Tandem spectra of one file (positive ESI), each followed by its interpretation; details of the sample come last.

{"id": "F1", "prec_mz": 244.1687, "data": [[244.170, 100, "C16H22NO+ (precursor)"], [159.069, 89], [172.076, 29, "C11H10NO+ (piece *CCc1cc(=O)c2ccccc2[nH]1)"], [160.073, 17], [173.082, 12], [184.076, 8], [130.067, 5], [174.088, 4], [120.043, 3], [158.052, 3], [185.082, 3], [154.120, 3], [118.058, 2], [131.079, 2]]}
Interpretation: Likely HHQ, CCCCCCCc1cc(=O)c2ccccc2[nH]1 (C16H21NO, [M+H]+). Class: Quinolines and derivatives. This scan alone may not settle the call. Eluted at 26.2 min.
Structure candidates for C16H21NO [M+H]+, most likely first: 81% HHQ, CCCCCCCc1cc(=O)c2ccccc2[nH]1; 19% something else

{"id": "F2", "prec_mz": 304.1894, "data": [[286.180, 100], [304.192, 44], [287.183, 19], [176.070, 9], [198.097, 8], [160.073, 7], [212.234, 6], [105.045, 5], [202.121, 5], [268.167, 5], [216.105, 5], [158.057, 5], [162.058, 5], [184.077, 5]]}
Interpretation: Unknown. Eluted at 26.2 min.

{"id": "F3", "prec_mz": 272.2003, "data": [[272.202, 100, "C18H26NO+ (precursor)"], [159.069, 53], [172.076, 19, "C11H10NO+"], [160.073, 7], [173.082, 4], [186.092, 2], [185.082, 2], [184.074, 2], [270.184, 2], [174.089, 2], [130.066, 1], [214.123, 1], [161.078, 1], [145.051, 1]]}
Interpretation: [M+H]+ of C18H25NO; best candidate, uncertain: 2-Nonylquinolin-4(1h)-One, CCCCCCCCCc1cc(=O)c2ccccc2[nH]1. Class: Quinolines and derivatives. Eluted at 29.9 min.
Structure candidates for C18H25NO [M+H]+, most likely first: 64% 2-Nonylquinolin-4(1h)-One, CCCCCCCCCc1cc(=O)c2ccccc2[nH]1; 4% 3-methyl-2-octyl-1H-quinolin-4-one, CCCCCCCCc1[nH]c2ccccc2c(=O)c1C; 32% something else

{"id": "F4", "prec_mz": 211.0854, "data": [[169.077, 100, "C11H9N2+ loss of C2H2O"], [193.077, 54, "C13H9N2+ loss of H2O"], [167.061, 34, "C11H7N2+ loss of C2H4O"], [115.053, 28, "C9H7+ loss of C4H4N2O"], [166.065, 23, "C12H8N+ loss of CH3NO"], [185.071, 21, "C11H9N2O+ loss of C2H2"], [170.076, 20], [194.080, 16], [116.057, 14], [142.065, 12, "C10H8N+ loss of C3H3NO"], [168.068, 12], [140.050, 10, "C10H6N+ loss of C3H5NO"], [192.071, 8], [126.977, 7]]}
Interpretation: Ion C13H11N2O+, likely [M+H]+ of C13H10N2O; structure open. Eluted at 27.9 min.

{"id": "F5", "prec_mz": 272.2004, "data": [[272.202, 100, "C18H26NO+ (precursor)"], [159.069, 51], [172.076, 17, "C11H10NO+"], [160.073, 6], [173.083, 5], [186.092, 4, "C12H12NO+ loss of C6H14"], [184.077, 2], [200.107, 2], [185.085, 1], [146.059, 1], [120.042, 1], [270.186, 1], [132.079, 1], [214.123, 1]]}
Interpretation: [M+H]+ of C18H25NO; best candidate, uncertain: 2-Nonylquinolin-4(1h)-One, CCCCCCCCCc1cc(=O)c2ccccc2[nH]1. Class: Quinolines and derivatives. Eluted at 29.9 min.
Structure candidates for C18H25NO [M+H]+, most likely first: 64% 2-Nonylquinolin-4(1h)-One, CCCCCCCCCc1cc(=O)c2ccccc2[nH]1; 4% 3-methyl-2-octyl-1H-quinolin-4-one, CCCCCCCCc1[nH]c2ccccc2c(=O)c1C; 32% something else

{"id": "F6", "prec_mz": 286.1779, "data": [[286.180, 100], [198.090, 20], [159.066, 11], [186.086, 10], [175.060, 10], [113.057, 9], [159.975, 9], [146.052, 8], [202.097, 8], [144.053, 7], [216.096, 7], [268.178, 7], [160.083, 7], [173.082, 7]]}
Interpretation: Tentative formulas, best first: C13H24N3O4+ (67% of fragment height). Eluted at 29.1 min.

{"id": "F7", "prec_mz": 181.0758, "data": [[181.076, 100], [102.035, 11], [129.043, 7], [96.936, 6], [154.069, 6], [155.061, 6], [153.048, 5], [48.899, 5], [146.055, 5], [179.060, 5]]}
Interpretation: Ion formula C12H9N2+; adduct and structure open. This scan alone may not settle the call. Eluted at 26.8 min.

{"id": "F8", "prec_mz": 288.1945, "data": [[159.069, 100], [288.197, 64, "C18H26NO2+ (precursor)"], [172.075, 35, "C11H10NO+"], [162.056, 33, "C9H8NO2+"], [186.090, 21, "C12H12NO+"], [158.060, 16, "C10H8NO+"], [160.072, 12], [175.066, 9], [144.045, 8, "C9H6NO+"], [120.045, 8, "C7H6NO+"], [270.186, 8, "C18H24NO+ loss of H2O"], [177.073, 5], [173.082, 5], [163.056, 5]]}
Interpretation: Ion formula C18H26NO2+; adduct and structure open. Class: Quinolines and derivatives. This scan alone may not settle the call. Eluted at 30.0 min.

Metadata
Species: Pseudomonas aeruginosa
Acquired on: maXis
Preparation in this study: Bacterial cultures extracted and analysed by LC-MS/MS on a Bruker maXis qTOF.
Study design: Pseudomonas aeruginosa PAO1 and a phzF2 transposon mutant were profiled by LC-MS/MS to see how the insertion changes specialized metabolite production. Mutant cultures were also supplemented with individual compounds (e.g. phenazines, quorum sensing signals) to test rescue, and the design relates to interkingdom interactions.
Strain: PAO1 phzF2 transposon mutant
Genotype: phzF2 transposon insertion mutant
Data set: Paeruginosa PAO1 - PhzF2 metabolomics
Accession: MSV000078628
